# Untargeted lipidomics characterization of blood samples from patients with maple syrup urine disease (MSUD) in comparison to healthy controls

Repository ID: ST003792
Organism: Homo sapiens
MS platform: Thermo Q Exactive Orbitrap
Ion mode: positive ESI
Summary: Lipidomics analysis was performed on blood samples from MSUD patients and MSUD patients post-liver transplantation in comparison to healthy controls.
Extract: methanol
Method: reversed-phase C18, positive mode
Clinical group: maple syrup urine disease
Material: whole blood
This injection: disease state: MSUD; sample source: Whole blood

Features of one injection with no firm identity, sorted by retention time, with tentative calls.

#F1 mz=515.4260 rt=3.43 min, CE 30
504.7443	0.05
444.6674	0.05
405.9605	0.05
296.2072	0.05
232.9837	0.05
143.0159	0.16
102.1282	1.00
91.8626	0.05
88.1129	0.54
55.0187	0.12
Formula: undetermined. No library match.

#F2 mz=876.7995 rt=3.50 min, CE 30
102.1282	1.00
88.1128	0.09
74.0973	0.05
Best ion formula, uncertain: C55H106NO6+. Class: Glycerolipids.

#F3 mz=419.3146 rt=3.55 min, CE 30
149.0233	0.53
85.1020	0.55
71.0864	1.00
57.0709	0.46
Formula: undetermined. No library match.

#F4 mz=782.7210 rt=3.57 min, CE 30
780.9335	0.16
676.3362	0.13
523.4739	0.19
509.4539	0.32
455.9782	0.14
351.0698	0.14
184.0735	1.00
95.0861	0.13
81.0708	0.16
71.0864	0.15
Formula: undetermined. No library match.

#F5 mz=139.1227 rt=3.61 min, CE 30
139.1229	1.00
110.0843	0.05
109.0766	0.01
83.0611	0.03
Likely formula C8H14N2 ([M+H]+, ion C8H15N2+).
Annotated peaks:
  m/z 83.0611 C4H7N2+
  m/z 109.0766 C6H9N2+
  m/z 139.1229 C8H15N2+ precursor

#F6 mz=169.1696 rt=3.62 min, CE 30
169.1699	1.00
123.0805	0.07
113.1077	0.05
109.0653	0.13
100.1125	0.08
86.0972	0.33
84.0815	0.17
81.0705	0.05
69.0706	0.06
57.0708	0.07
Likely formula C10H20N2 ([M+H]+, ion C10H21N2+).
Annotated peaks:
  m/z 57.0708 C4H9+
  m/z 69.0706 C5H9+
  m/z 81.0705 C6H9+
  m/z 84.0815 C5H10N+
  m/z 86.0972 C5H12N+
  m/z 100.1125 C6H14N+
  m/z 113.1077 C6H13N2+
  m/z 169.1699 C10H21N2+ precursor

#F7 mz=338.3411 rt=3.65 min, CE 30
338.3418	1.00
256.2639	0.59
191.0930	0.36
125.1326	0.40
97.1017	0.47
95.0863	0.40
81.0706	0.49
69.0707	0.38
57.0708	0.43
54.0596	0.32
Tentatively the lipid FA 22:1 amide (C22H43NO, [M+H]+).
Annotated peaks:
  m/z 57.0708 C4H9+
  m/z 69.0707 C5H9+
  m/z 81.0706 C6H9+
  m/z 95.0863 C7H11+
  m/z 97.1017 C7H13+
  m/z 125.1326 C9H17+
  m/z 256.2639 C16H34NO+
  m/z 338.3418 C22H44NO+ precursor

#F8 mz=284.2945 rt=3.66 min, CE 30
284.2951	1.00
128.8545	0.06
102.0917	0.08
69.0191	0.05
The ion is C18H38NO+.

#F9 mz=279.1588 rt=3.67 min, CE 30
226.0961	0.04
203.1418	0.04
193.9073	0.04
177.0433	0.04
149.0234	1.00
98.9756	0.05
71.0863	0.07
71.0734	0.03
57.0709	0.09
Likely formula C16H22O4 ([M+H]+, ion C16H23O4+). Class: Benzene and substituted derivatives.
Chance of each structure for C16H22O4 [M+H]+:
  MEHP, CCCCC(CC)COC(=O)c1ccccc1C(=O)O, p=30%
  Dibutyl phthalate, CCCCOC(=O)c1ccccc1C(=O)OCCCC, p=8%
  Octyl hydrogen phthalate, CCCCCCCCOC(=O)c1ccccc1C(=O)O, p=6%
  Diisobutyl phthalate, CC(C)COC(=O)c1ccccc1C(=O)OCC(C)C, p=4%
  something else, p=52%
Annotated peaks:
  m/z 57.0709 C4H9+
  m/z 71.0863 C5H11+
  m/z 149.0234 C8H5O3+

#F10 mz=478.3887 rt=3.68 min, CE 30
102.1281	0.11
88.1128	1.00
Best ion formula, uncertain: C29H52NO4+. Class: Steroids and steroid derivatives.
Annotated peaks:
  m/z 88.1128 C5H14N+
  m/z 102.1281 C6H16N+

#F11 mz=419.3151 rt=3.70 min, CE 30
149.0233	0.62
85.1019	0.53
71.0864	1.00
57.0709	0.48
Formula: undetermined. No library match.

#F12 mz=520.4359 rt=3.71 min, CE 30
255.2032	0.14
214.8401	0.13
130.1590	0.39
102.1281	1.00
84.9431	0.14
Ranked ion formulas (unconfirmed): C32H58NO4+ (score 0.71, explains 60%). If C32H58NO4+: main product ions: 130.1590 C8H20N+, 102.1281 C6H16N+. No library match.

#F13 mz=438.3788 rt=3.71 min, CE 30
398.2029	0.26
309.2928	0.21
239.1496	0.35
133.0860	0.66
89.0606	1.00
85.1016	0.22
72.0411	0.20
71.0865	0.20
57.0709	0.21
Likely formula C23H48O6 ([M+NH4]+, ion C23H52NO6+). Class: Organooxygen compounds.
Chance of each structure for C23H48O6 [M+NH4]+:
  2-[2-[2-[2-(2-tridecoxyethoxy)ethoxy]ethoxy]ethoxy]ethanol, CCCCCCCCCCCCCOCCOCCOCCOCCOCCO, p=13%
  CCCCCCCCCCCC(C)OCCOCCOCCOCCOCCO (in silico), p=8%
  CCCCCCCC(CCCCC)OCCOCCOCCOCCOCCO, p=3%
  something else, p=76%
Annotated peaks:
  m/z 57.0709 C4H9+
  m/z 71.0865 C5H11+
  m/z 85.1016 C6H13+
  m/z 239.1496 C10H23O6+

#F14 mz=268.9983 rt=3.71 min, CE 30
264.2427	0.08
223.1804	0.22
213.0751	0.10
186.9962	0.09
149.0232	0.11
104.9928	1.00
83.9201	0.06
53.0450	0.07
Probably not a sample metabolite as such: salt cluster ion, C6H9O6Na4+. A better scan would help confirm this. The spectrum may be mixed.

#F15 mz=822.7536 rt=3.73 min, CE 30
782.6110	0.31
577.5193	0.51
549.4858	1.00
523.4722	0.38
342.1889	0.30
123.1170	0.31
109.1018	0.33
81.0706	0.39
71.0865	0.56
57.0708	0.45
The ion is C51H100NO6+.

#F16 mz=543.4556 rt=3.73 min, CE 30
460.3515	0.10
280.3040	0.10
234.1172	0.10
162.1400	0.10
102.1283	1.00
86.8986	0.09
Best ion formula, uncertain: C27H63N2O8+. This ion alone may not settle the call.
Annotated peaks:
  m/z 102.1283 C6H16N+

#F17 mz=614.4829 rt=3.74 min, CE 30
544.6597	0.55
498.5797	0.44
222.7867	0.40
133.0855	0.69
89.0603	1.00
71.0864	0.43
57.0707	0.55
Tentatively CCCCCCCCCCCCCOCCOCCOCCOCCOCCOCCOCCOCCOCCO or a related isomer (C31H64O10, [M+NH4]+).

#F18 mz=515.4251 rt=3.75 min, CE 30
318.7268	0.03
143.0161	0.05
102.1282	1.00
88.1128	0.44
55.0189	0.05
Formula: undetermined. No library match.

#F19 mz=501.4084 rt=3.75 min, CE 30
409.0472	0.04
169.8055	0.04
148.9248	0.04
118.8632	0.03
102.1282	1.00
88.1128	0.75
Ranked ion formulas (unconfirmed): C28H57N2O3S+ (score 0.14, explains 71%). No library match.

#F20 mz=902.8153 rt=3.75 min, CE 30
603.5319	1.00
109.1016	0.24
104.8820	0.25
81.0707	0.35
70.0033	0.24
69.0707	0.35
The ion is C57H108NO6+.

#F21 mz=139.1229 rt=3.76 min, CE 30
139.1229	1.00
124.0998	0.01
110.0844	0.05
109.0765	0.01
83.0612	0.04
Likely formula C8H14N2 ([M+H]+, ion C8H15N2+).
Annotated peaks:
  m/z 83.0612 C4H7N2+
  m/z 109.0765 C6H9N2+
  m/z 139.1229 C8H15N2+ precursor

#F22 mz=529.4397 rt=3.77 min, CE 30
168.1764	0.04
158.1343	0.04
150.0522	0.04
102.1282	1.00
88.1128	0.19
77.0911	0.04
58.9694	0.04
Formula: undetermined. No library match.

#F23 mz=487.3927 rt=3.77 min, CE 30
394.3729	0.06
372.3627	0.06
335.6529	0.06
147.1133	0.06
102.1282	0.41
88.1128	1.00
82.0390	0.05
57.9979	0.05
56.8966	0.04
Ranked ion formulas (unconfirmed): C27H55N2O3S+ (score 0.12, explains 65%). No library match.

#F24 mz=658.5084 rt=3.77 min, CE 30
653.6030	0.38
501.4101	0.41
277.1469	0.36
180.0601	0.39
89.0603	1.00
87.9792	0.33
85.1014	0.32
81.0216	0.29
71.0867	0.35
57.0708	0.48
Best ion formula, uncertain: C33H72NO11+.
Annotated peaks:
  m/z 57.0708 C4H9+
  m/z 71.0867 C5H11+
  m/z 85.1014 C6H13+
  m/z 89.0603 C4H9O2+

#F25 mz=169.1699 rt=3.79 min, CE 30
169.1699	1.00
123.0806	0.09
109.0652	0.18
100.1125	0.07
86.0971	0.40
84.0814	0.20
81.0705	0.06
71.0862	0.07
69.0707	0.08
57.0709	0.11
Likely formula C10H20N2 ([M+H]+, ion C10H21N2+).
Annotated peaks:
  m/z 57.0709 C4H9+
  m/z 69.0707 C5H9+
  m/z 71.0862 C5H11+
  m/z 81.0705 C6H9+
  m/z 84.0814 C5H10N+
  m/z 86.0971 C5H12N+
  m/z 100.1125 C6H14N+
  m/z 169.1699 C10H21N2+ precursor

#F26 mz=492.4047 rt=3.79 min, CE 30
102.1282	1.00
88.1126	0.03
Best ion formula, uncertain: C30H54NO4+.
Annotated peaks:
  m/z 102.1282 C6H16N+

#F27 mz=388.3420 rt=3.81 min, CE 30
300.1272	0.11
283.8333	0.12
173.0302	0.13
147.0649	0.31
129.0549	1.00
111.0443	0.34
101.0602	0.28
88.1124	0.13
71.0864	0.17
[M+NH4]+ of C22H42O4, probably Di(2-ethylhexyl) adipate, CCCCC(CC)COC(=O)CCCCC(=O)OCC(CC)CCCC. Class: Fatty Acyls.
Chance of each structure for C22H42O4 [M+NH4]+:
  Di(2-ethylhexyl) adipate, CCCCC(CC)COC(=O)CCCCC(=O)OCC(CC)CCCC, p=90%
  something else, p=10%
Annotated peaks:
  m/z 71.0864 C5H11+
  m/z 101.0602 C5H9O2+
  m/z 111.0443 C6H7O2+
  m/z 129.0549 C6H9O3+

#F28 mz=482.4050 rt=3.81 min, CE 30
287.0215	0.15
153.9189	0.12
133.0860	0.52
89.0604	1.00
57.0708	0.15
Likely formula C25H52O7 ([M+NH4]+, ion C25H56NO7+). Class: Organooxygen compounds. A better scan would help confirm this.
Chance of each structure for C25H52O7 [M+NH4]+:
  CCCCCCCCCCCCCOCCOCCOCCOCCOCCOCCO, p=30%
  CCCCCCCCCCCC(C)OCCOCCOCCOCCOCCOCCO (in silico), p=4%
  CC(C)CCCCCCCCCCOCCOCCOCCOCCOCCOCCO, p=3%
  something else, p=63%
Annotated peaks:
  m/z 57.0708 C4H9+

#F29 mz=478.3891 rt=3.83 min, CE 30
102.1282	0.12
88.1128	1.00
Best ion formula, uncertain: C29H52NO4+. Class: Steroids and steroid derivatives. A better scan would help confirm this.
Annotated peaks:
  m/z 88.1128 C5H14N+
  m/z 102.1282 C6H16N+

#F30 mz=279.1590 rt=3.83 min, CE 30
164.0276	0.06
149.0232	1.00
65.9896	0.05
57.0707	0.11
The ion is C16H23O4+. Class: Benzene and substituted derivatives. A better scan would help confirm this.
Chance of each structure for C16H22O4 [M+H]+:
  Dibutyl phthalate, CCCCOC(=O)c1ccccc1C(=O)OCCCC, p=30%
  Diisobutyl phthalate, CC(C)COC(=O)c1ccccc1C(=O)OCC(C)C, p=11%
  MEHP, CCCCC(CC)COC(=O)c1ccccc1C(=O)O, p=3%
  something else, p=56%
Annotated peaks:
  m/z 57.0707 C4H9+
  m/z 149.0232 C8H5O3+

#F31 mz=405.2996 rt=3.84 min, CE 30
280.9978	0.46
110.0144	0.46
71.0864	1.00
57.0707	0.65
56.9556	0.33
Best ion formula, uncertain: C25H41O4+.
Chance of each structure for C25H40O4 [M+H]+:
  CC(C)CCCCCCOC(=O)c1ccccc1C(=O)OCCCCCC(C)C, p=24%
  something else, p=76%
Annotated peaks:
  m/z 57.0707 C4H9+
  m/z 71.0864 C5H11+

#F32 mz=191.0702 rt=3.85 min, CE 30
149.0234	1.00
Best ion formula, uncertain: C11H11O3+.
Annotated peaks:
  m/z 149.0234 C8H5O3+

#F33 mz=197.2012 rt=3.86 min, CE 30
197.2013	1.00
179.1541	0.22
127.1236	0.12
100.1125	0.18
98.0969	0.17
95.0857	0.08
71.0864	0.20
Best ion formula, uncertain: C12H25N2+.
Annotated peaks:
  m/z 71.0864 C5H11+
  m/z 95.0857 C7H11+
  m/z 98.0969 C6H12N+
  m/z 100.1125 C6H14N+
  m/z 127.1236 C7H15N2+
  m/z 197.2013 C12H25N2+ precursor

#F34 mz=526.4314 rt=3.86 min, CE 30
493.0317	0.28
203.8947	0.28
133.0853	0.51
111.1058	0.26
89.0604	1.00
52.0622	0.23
The ion is C27H60NO8+. A better scan would help confirm this.
